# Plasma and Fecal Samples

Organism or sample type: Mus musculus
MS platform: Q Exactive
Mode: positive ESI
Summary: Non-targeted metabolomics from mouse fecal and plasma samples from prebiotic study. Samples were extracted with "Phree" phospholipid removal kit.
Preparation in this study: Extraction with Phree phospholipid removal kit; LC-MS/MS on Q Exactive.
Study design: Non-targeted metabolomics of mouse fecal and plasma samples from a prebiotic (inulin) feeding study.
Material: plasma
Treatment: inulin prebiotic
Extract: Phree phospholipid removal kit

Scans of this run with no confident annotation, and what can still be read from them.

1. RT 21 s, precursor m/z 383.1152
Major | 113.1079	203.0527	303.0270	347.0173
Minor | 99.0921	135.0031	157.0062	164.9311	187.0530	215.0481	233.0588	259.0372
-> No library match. No confident formula. Precursor loses C6H12O6 to 203.0527. Small ions: 113.1079 C6H13N2+.

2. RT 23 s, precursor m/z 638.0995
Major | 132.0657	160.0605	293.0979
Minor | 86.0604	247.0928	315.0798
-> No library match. No confident formula. Small ions: 160.0605 C6H10NO4+, 132.0657 C5H10NO3+.

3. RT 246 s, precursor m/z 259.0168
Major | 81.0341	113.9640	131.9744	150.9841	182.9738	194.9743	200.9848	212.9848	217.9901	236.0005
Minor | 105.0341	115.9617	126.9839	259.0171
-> Likely inorganic or metal-containing ion. (p = 0.80)

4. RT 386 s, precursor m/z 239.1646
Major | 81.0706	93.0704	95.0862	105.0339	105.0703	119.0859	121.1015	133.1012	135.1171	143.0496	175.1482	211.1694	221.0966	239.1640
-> The ion is C14H23O3+. (p = 0.99).
Peak formulas, by exact mass: 239.1640 C14H23O3+ precursor; 211.1694 C13H23O2+ (CO lost); 175.1482 C13H19+ (CH2O2 + H2O lost); 135.1171 C10H15+ (C4H8O3 lost); 133.1012 C10H13+ (C4H10O3 lost); 121.1015 C9H13+ (C5H10O3 lost); 119.0859 C9H11+ (C5H12O3 lost); 105.0703 C8H9+ (C6H14O3 lost); 105.0339 C7H5O+ (C7H18O2 lost); 95.0862 C7H11+ (C7H12O3 lost); 93.0704 C7H9+ (C7H14O3 lost); 81.0706 C6H9+ (C8H14O3 lost)

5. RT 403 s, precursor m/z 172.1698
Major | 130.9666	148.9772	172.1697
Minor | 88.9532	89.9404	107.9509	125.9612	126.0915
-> The ion is C10H22NO+. A better scan would help confirm this. Much of the strong signal is not assigned to this ion.

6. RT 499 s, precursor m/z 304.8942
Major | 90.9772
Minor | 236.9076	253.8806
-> Likely inorganic or metal-containing ion. (p = 0.65)

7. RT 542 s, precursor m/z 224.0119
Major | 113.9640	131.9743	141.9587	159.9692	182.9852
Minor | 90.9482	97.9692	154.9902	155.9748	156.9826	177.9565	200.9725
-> Likely inorganic or metal-containing ion. (p = 0.80)

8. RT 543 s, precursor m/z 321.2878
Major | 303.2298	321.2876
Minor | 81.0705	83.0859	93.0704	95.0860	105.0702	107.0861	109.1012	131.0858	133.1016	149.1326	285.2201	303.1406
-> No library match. No confident formula. Small ions: 109.1012 C8H13+, 107.0861 C8H11+, 105.0702 C8H9+, 95.0860 C7H11+, 93.0704 C7H9+, 83.0859 C6H11+.

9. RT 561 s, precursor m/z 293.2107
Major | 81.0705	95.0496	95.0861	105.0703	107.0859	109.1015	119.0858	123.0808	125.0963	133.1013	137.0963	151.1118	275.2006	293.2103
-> Ion C18H29O3+, likely [M+H]+ of C18H28O3; structure open. (p = 0.76).
Peak formulas, by exact mass: 293.2103 C18H29O3+ precursor; 275.2006 C18H27O2+ (H2O lost); 151.1118 C10H15O+ (C8H14O2 lost); 137.0963 C9H13O+ (C9H16O2 lost); 133.1013 C10H13+ (C8H16O3 lost); 125.0963 C8H13O+ (C10H16O2 lost); 123.0808 C8H11O+ (C10H18O2 lost); 119.0858 C9H11+ (C9H18O3 lost); 109.1015 C8H13+ (C10H16O3 lost); 107.0859 C8H11+ (C10H18O3 lost); 105.0703 C8H9+ (C10H20O3 lost); 95.0861 C7H11+ (C11H18O3 lost); 95.0496 C6H7O+ (C12H22O2 lost); 81.0705 C6H9+

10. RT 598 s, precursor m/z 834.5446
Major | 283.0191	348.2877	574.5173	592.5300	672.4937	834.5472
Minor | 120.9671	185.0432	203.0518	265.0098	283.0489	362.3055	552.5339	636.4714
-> A weak lead: PI-Cer 35:0;O3, C41H82NO12P, [M+Na]+. (p = 0.54).
Peak formulas, by exact mass: 834.5472 C41H82NNaO12P+ precursor; 672.4937 C35H72NNaO7P+ (C6H10O5 lost); 574.5173 C35H69NNaO3+; 362.3055 C23H40NO2+; 348.2877 C20H39NNaO2+; 283.0191 C6H13NaO9P+

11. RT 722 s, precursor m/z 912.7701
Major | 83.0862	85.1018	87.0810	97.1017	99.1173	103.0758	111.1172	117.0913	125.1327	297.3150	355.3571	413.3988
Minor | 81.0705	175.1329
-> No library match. No confident formula. Small ions: 125.1327 C9H17+, 117.0913 C6H13O2+, 111.1172 C8H15+, 103.0758 C5H11O2+, 99.1173 C7H15+, 97.1017 C7H13+, 87.0810 C5H11O+.

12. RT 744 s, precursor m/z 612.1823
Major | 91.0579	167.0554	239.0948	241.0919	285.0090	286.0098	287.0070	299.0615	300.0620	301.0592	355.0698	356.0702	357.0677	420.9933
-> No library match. No confident formula.
